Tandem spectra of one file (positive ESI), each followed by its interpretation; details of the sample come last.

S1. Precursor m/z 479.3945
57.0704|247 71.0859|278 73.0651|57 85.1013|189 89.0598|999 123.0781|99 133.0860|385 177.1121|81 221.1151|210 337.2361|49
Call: Tentatively 3,6,9,12,15,18-Hexaoxadotriacontan-1-ol, CCCCCCCCCCCCCCOCCOCCOCCOCCOCCOCCO or a related isomer (C26H54O7, [M+H]+). Class: Organooxygen compounds. (p = 0.65). RT = 6.4 min.
Peak assignments: m/z 57.0704 C4H9+; m/z 71.0859 C5H11+; m/z 73.0651 C4H9O+; m/z 85.1013 C6H13+
Chance of each structure for C26H54O7 [M+H]+: 3,6,9,12,15,18-Hexaoxadotriacontan-1-ol, CCCCCCCCCCCCCCOCCOCCOCCOCCOCCOCCO: 0.65; none of these: 0.35

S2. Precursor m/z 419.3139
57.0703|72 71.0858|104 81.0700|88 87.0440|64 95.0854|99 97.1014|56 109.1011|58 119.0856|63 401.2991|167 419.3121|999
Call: Likely formula C24H44O4 ([M+Na]+, ion C24H44NaO4+). (p = 0.82). RT = 6.4 min.
Peak assignments: m/z 57.0703 C4H9+; m/z 71.0858 C5H11+; m/z 81.0700 C6H9+; m/z 87.0440 C4H7O2+; m/z 95.0854 C7H11+; m/z 97.1014 C7H13+; m/z 109.1011 C8H13+; m/z 119.0856 C9H11+; m/z 419.3121 precursor

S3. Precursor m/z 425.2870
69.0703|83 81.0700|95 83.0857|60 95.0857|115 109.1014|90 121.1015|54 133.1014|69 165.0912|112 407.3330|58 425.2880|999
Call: Best ion formula, uncertain: C22H42NaO6+. Another ion of the same compound would help confirm this. (p = 0.61). RT = 6.5 min.
Peak assignments: m/z 69.0703 C5H9+; m/z 81.0700 C6H9+; m/z 83.0857 C6H11+; m/z 95.0857 C7H11+; m/z 109.1014 C8H13+; m/z 121.1015 C9H13+; m/z 133.1014 C10H13+; m/z 165.0912 C10H13O2+; m/z 425.2880 precursor

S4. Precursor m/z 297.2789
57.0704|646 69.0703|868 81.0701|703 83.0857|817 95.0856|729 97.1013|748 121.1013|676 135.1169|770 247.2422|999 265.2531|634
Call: Tentatively the lipid FA 18:1 methyl ester (C19H36O2, [M+H]+). (p = 0.65). RT = 6.5 min.
Peak assignments: m/z 57.0704 C4H9+; m/z 69.0703 C5H9+; m/z 81.0701 C6H9+; m/z 83.0857 C6H11+; m/z 95.0856 C7H11+; m/z 97.1013 C7H13+; m/z 121.1013 C9H13+ loss of C10H24O2; m/z 135.1169 C10H15+ loss of C9H22O2; m/z 247.2422 C18H31+ loss of CH6O2; m/z 265.2531 C18H33O+ loss of CH4O

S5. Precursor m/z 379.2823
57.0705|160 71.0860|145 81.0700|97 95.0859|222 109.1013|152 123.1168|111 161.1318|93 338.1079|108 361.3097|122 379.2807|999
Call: Likely the lipid MG 18:1 (C21H40O4, [M+Na]+). Another ion of the same compound would help confirm this. (p = 0.80). RT = 6.5 min.
Peak assignments: m/z 57.0705 C4H9+; m/z 71.0860 C5H11+; m/z 81.0700 C6H9+; m/z 95.0859 C7H11+; m/z 109.1013 C8H13+; m/z 123.1168 C9H15+; m/z 161.1318 C12H17+; m/z 379.2807 precursor

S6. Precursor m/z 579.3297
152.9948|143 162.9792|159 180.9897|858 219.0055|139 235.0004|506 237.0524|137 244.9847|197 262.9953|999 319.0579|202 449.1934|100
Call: Likely formula C28H51O10P ([M+H]+, ion C28H52O10P+). (p = 0.86). RT = 6.5 min.
Peak assignments: m/z 152.9948 C3H6O5P+; m/z 162.9792 C4H4O5P+; m/z 180.9897 C4H6O6P+; m/z 219.0055 C7H8O6P+; m/z 235.0004 C7H8O7P+; m/z 237.0524 C8H14O6P+; m/z 244.9847 C8H6O7P+; m/z 262.9953 C8H8O8P+; m/z 449.1934 C20H34O9P+ loss of C8H18O
Chance of each structure for C28H51O10P [M+H]+: CCCCOC(=O)CC(C(=O)OCCCC)P(=O)(OCCCC)C(CC(=O)OCCCC)C(=O)OCCCC (in silico): 0.18; none of these: 0.82

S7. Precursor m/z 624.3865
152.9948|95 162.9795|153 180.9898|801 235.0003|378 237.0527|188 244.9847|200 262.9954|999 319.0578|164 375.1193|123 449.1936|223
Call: Best ion formula, uncertain: C30H59NO10P+. (p = 0.67). RT = 6.5 min.
Peak assignments: m/z 152.9948 C3H6O5P+; m/z 162.9795 C4H4O5P+; m/z 180.9898 C4H6O6P+; m/z 235.0003 C7H8O7P+; m/z 237.0527 C8H14O6P+; m/z 244.9847 C8H6O7P+; m/z 262.9954 C8H8O8P+; m/z 319.0578 C12H16O8P+

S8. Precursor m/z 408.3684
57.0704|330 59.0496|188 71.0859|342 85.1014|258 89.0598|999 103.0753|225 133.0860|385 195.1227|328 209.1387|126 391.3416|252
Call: Tentatively 2-[2-[2-(2-tetradecoxyethoxy)ethoxy]ethoxy]ethanol, CCCCCCCCCCCCCCOCCOCCOCCOCCO or a related isomer (C22H46O5, [M+NH4]+). Class: Organooxygen compounds. (p = 0.68). RT = 6.5 min.
Peak assignments: m/z 57.0704 C4H9+; m/z 59.0496 C3H7O+; m/z 71.0859 C5H11+; m/z 85.1014 C6H13+; m/z 103.0753 C5H11O2+; m/z 195.1227 C8H19O5+; m/z 209.1387 C9H21O5+ loss of C13H29N; m/z 391.3416 C22H47O5+ loss of NH3
Chance of each structure for C22H46O5 [M+NH4]+: 2-[2-[2-(2-tetradecoxyethoxy)ethoxy]ethoxy]ethanol, CCCCCCCCCCCCCCOCCOCCOCCOCCO: 0.68; none of these: 0.32

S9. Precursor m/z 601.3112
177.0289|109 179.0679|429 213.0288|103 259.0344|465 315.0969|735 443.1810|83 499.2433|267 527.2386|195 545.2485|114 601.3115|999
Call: Likely formula C28H51O10P ([M+Na]+, ion C28H51NaO10P+). (p = 0.82). RT = 6.5 min.
Peak assignments: m/z 177.0289 C4H11NaO4P+; m/z 179.0679 C8H12NaO3+; m/z 213.0288 C7H11NaO4P+; m/z 259.0344 C8H13NaO6P+; m/z 315.0969 C12H21NaO6P+; m/z 443.1810 C19H33NaO8P+ loss of C9H18O2; m/z 499.2433 C23H41NaO8P+ loss of C5H10O2; m/z 527.2386 C24H41NaO9P+ loss of C4H10O; m/z 545.2485 C24H43NaO10P+ loss of C4H8; m/z 601.3115 precursor

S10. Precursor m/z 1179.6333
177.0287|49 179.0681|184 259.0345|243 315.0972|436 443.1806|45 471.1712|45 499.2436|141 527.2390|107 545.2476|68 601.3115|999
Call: Composition C56H102NaO20P2+; not identified further. Another ion of the same compound would help confirm this. Some main peaks are unassigned, so the spectrum may be mixed. RT = 6.5 min

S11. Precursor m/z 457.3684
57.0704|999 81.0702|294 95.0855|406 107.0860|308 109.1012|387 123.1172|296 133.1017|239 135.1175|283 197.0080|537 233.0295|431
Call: Low-mass fragments fit 135.1175 C10H15+, 133.1017 C10H13+, 123.1172 C9H15+, 109.1012 C8H13+, 107.0860 C8H11+, 95.0855 C7H11+, 81.0702 C6H9+, 57.0704 C4H9+. No formula scored well. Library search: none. RT = 6.5 min

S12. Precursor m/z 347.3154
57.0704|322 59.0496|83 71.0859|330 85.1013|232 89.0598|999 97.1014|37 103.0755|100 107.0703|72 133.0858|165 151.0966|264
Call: Likely 2-[2-(2-tetradecoxyethoxy)ethoxy]ethanol, CCCCCCCCCCCCCCOCCOCCOCCO or a close isomer (C20H42O4, [M+H]+). Class: Organooxygen compounds. (p = 0.70). RT = 6.5 min.
Peak assignments: m/z 57.0704 C4H9+; m/z 59.0496 C3H7O+; m/z 71.0859 C5H11+; m/z 85.1013 C6H13+; m/z 103.0755 C5H11O2+; m/z 107.0703 C4H11O3+; m/z 151.0966 C6H15O4+ loss of C14H28
Chance of each structure for C20H42O4 [M+H]+: 2-[2-(2-tetradecoxyethoxy)ethoxy]ethanol, CCCCCCCCCCCCCCOCCOCCOCCO: 0.70; none of these: 0.30

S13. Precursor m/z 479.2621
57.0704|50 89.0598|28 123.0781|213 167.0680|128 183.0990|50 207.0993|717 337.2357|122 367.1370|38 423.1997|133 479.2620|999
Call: Losses from the precursor: C4H8 to 423.1997. Low-mass fragments fit 57.0704 C4H9+. Tentative formulas, best first: C24H40NaO8+, score 0.48. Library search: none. RT = 6.5 min

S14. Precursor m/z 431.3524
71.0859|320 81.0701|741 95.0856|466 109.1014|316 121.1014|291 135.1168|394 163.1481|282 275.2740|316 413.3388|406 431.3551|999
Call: Low-mass fragments fit 163.1481 C12H19+, 135.1168 C10H15+, 121.1014 C9H13+, 109.1014 C8H13+, 95.0856 C7H11+, 81.0701 C6H9+, 71.0859 C5H11+. No formula scored well. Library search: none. RT = 6.5 min

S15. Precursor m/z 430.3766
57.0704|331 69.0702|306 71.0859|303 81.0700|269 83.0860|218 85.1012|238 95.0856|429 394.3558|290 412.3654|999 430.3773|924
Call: Likely formula C29H48O2 ([M+H]+, ion C29H49O2+). What was isolated is the M+1 isotope of that ion. (p = 0.77). RT = 6.6 min

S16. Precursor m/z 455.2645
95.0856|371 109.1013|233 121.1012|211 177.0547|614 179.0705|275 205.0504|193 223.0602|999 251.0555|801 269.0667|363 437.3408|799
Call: Best ion formula, uncertain: C24H39O8+. (p = 0.50). RT = 6.6 min.
Peak assignments: m/z 95.0856 C7H11+; m/z 109.1013 C8H13+; m/z 121.1012 C9H13+; m/z 177.0547 C10H9O3+; m/z 179.0705 C10H11O3+; m/z 205.0504 C11H9O4+; m/z 223.0602 C11H11O5+; m/z 269.0667 C12H13O7+ loss of C12H26O

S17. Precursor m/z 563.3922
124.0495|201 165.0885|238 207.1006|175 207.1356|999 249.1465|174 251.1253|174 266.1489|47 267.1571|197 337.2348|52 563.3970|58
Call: No formula scored well. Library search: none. RT = 6.7 min

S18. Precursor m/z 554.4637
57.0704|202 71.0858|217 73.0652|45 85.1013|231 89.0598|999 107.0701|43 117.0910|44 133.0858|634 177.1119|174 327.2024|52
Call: Tentatively CCCCCCCCCCCCCCCOCCOCCOCCOCCOCCOCCOCCO or a related isomer (C29H60O8, [M+NH4]+). Class: Organooxygen compounds. (p = 0.64). RT = 6.7 min.
Peak assignments: m/z 57.0704 C4H9+; m/z 71.0858 C5H11+; m/z 73.0652 C4H9O+; m/z 85.1013 C6H13+; m/z 107.0701 C4H11O3+; m/z 117.0910 C6H13O2+; m/z 327.2024 C14H31O8+
Chance of each structure for C29H60O8 [M+NH4]+: CCCCCCCCCCCCCCCOCCOCCOCCOCCOCCOCCOCCO: 0.64; none of these: 0.36

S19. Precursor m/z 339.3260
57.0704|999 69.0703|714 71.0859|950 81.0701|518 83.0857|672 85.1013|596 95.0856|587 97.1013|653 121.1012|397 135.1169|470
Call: Tentatively 8-hydroxydocosanoic acid, CCCCCCCCCCCCCCC(O)CCCCCCC(=O)O or a related isomer (C22H44O3, [M+H-H2O]+). Class: Fatty Acyls. (p = 0.51). RT = 6.7 min.
Peak assignments: m/z 57.0704 C4H9+; m/z 69.0703 C5H9+; m/z 71.0859 C5H11+; m/z 81.0701 C6H9+; m/z 83.0857 C6H11+; m/z 85.1013 C6H13+; m/z 95.0856 C7H11+; m/z 97.1013 C7H13+; m/z 121.1012 C9H13+; m/z 135.1169 C10H15+

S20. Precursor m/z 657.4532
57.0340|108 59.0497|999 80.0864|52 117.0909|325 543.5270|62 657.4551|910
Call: Best ion formula, uncertain: C34H66NaO10+. Another ion of the same compound would help confirm this. (p = 0.61). RT = 6.7 min.
Peak assignments: m/z 57.0340 C3H5O+; m/z 59.0497 C3H7O+; m/z 117.0909 C6H13O2+; m/z 657.4551 precursor

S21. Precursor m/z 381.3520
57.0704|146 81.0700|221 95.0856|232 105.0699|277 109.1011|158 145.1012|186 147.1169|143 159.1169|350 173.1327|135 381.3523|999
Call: Likely formula C28H48O2 ([M+H-2H2O]+, ion C28H45+). Class: Steroids and steroid derivatives. (p = 0.82). RT = 6.7 min.
Peak assignments: m/z 57.0704 C4H9+; m/z 81.0700 C6H9+; m/z 95.0856 C7H11+; m/z 105.0699 C8H9+; m/z 109.1011 C8H13+; m/z 145.1012 C11H13+; m/z 147.1169 C11H15+; m/z 159.1169 C12H15+; m/z 173.1327 C13H17+; m/z 381.3523 precursor

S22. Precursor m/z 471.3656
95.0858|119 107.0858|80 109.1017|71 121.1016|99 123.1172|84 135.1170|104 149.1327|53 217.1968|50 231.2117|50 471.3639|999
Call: Tentatively CCCCCCCCCCCCCCCOCCOCCOCCOCCOCCO or a related isomer (C25H52O6, [M+Na]+). Class: Organooxygen compounds. Another ion of the same compound would help confirm this. (p = 0.55). RT = 6.8 min.
Peak assignments: m/z 95.0858 C7H11+; m/z 107.0858 C8H11+; m/z 109.1017 C8H13+; m/z 121.1016 C9H13+; m/z 123.1172 C9H15+; m/z 135.1170 C10H15+; m/z 149.1327 C11H17+; m/z 231.2117 C17H27+; m/z 471.3639 precursor

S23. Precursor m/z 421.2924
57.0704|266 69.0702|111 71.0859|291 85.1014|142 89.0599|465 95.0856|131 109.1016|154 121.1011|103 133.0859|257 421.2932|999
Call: Best ion formula, uncertain: C23H42NaO5+. (p = 0.76). RT = 6.8 min.
Peak assignments: m/z 57.0704 C4H9+; m/z 69.0702 C5H9+; m/z 71.0859 C5H11+; m/z 85.1014 C6H13+; m/z 95.0856 C7H11+; m/z 109.1016 C8H13+; m/z 121.1011 C9H13+; m/z 421.2932 precursor

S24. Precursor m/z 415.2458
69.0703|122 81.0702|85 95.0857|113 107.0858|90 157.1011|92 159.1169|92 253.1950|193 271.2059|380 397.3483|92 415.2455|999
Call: Low-mass fragments fit 159.1169 C12H15+, 157.1011 C12H13+, 107.0858 C8H11+, 95.0857 C7H11+, 81.0702 C6H9+, 69.0703 C5H9+. Tentative formulas, best first: C23H36NaO5+, score 0.14. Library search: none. RT = 6.8 min

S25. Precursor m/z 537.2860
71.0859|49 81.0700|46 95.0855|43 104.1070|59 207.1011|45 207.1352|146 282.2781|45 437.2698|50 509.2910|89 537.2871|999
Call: Losses from the precursor: CO to 509.2910. Low-mass fragments fit 104.1070 C5H14NO+, 95.0855 C7H11+, 81.0700 C6H9+, 71.0859 C5H11+. Often a marker: 104.1070 (choline); isomers are possible. No formula scored well. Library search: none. RT = 6.8 min

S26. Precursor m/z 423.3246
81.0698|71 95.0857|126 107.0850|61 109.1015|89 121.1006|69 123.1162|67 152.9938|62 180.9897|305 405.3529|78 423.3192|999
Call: Low-mass fragments fit 109.1015 C8H13+, 107.0850 C8H11+, 95.0857 C7H11+, 81.0698 C6H9+. No formula scored well. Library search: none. RT = 6.8 min

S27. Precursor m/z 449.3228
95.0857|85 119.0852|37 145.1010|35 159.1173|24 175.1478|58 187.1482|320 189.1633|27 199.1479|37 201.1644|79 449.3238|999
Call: Low-mass fragments fit 159.1173 C12H15+, 145.1010 C11H13+, 119.0852 C9H11+, 95.0857 C7H11+. Tentative formulas, best first: C22H45N2O7+, score 0.34. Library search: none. RT = 6.9 min

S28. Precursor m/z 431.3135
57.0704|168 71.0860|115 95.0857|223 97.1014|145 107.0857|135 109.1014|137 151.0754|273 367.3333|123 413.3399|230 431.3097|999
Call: Low-mass fragments fit 109.1014 C8H13+, 107.0857 C8H11+, 97.1014 C7H13+, 95.0857 C7H11+, 71.0860 C5H11+, 57.0704 C4H9+. No formula scored well. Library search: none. RT = 6.9 min

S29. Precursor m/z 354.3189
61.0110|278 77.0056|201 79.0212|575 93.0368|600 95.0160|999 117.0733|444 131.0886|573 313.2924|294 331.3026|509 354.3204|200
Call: No formula scored well. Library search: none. RT = 6.9 min

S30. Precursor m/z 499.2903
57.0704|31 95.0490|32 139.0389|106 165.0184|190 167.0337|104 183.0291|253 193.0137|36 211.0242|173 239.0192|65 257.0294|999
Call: Tentative formulas, best first: C26H43O9+, score 0.87. Assuming C26H43O9+: fragments: 257.0294 C10H9O8+, 239.0192 C10H7O7+, 211.0242 C9H7O6+, 183.0291 C8H7O5+, 167.0337 C8H7O4+, 165.0184 C8H5O4+, 139.0389 C7H7O3+. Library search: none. RT = 6.9 min

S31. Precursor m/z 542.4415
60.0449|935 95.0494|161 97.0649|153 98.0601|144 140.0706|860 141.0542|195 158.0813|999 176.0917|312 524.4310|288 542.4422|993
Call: Best ion formula, uncertain: C31H60NO6+. A better scan would help confirm this. (p = 0.76). RT = 6.9 min.
Peak assignments: m/z 60.0449 C2H6NO+; m/z 95.0494 C6H7O+; m/z 97.0649 C6H9O+; m/z 98.0601 C5H8NO+; m/z 140.0706 C7H10NO2+; m/z 141.0542 C7H9O3+; m/z 158.0813 C7H12NO3+; m/z 176.0917 C7H14NO4+; m/z 524.4310 C31H58NO5+ loss of H2O; m/z 542.4422 precursor

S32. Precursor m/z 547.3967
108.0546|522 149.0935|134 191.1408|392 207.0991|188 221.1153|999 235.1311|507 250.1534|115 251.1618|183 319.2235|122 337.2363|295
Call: Best ion formula, uncertain: C31H56NaO6+. Another ion of the same compound would help confirm this. (p = 0.69). RT = 7.0 min.
Peak assignments: m/z 149.0935 C8H14NaO+; m/z 191.1408 C11H20NaO+; m/z 207.0991 C10H16NaO3+; m/z 221.1153 C11H18NaO3+; m/z 235.1311 C12H20NaO3+; m/z 251.1618 C13H24NaO3+; m/z 319.2235 C18H32NaO3+

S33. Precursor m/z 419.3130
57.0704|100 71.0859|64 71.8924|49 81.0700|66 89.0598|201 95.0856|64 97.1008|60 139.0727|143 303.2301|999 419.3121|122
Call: Likely formula C24H44O4 ([M+Na]+, ion C24H44NaO4+). Class: Fatty Acyls. (p = 0.95). RT = 7.0 min.
Peak assignments: m/z 57.0704 C4H9+; m/z 71.0859 C5H11+; m/z 81.0700 C6H9+; m/z 95.0856 C7H11+; m/z 97.1008 C7H13+; m/z 139.0727 C6H12NaO2+; m/z 303.2301 C18H32NaO2+ loss of C6H12O2; m/z 419.3121 precursor
Chance of each structure for C24H44O4 [M+Na]+: 8-hexanoyloxyoctadec-9-enoic acid, CCCCCCCCC=CC(CCCCCCC(=O)O)OC(=O)CCCCC: 0.30; 12-hexanoyloxyoctadec-9-enoic acid, CCCCCCC(CC=CCCCCCCCC(=O)O)OC(=O)CCCCC: 0.10; 2-hexanoyloxyoctadec-9-enoic acid, CCCCCCCCC=CCCCCCCC(OC(=O)CCCCC)C(=O)O: 0.04; none of these: 0.56

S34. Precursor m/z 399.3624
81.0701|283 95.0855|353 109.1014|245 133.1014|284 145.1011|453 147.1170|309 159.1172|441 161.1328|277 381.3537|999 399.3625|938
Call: Composition C28H47O+; not identified further. Class: Steroids and steroid derivatives. (p = 1.00). RT = 7.1 min.
Peak assignments: m/z 81.0701 C6H9+; m/z 95.0855 C7H11+; m/z 109.1014 C8H13+; m/z 133.1014 C10H13+; m/z 145.1011 C11H13+; m/z 147.1170 C11H15+; m/z 159.1172 C12H15+; m/z 161.1328 C12H17+; m/z 399.3625 precursor

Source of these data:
Organism: Homo sapiens
Acquired on: Q Exactive
Preparation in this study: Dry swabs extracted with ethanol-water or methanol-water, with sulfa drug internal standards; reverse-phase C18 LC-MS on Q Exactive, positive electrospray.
Sample metadata: extract: ethanol-water (9:1); treatment: bacteriophage therapy with antibiotics; time: day 31; method: C18 reverse phase, positive ESI, Q Exactive; material: feces swab; clinical group: Staphylococcus aureus device infection
Data set: Bacteriophage
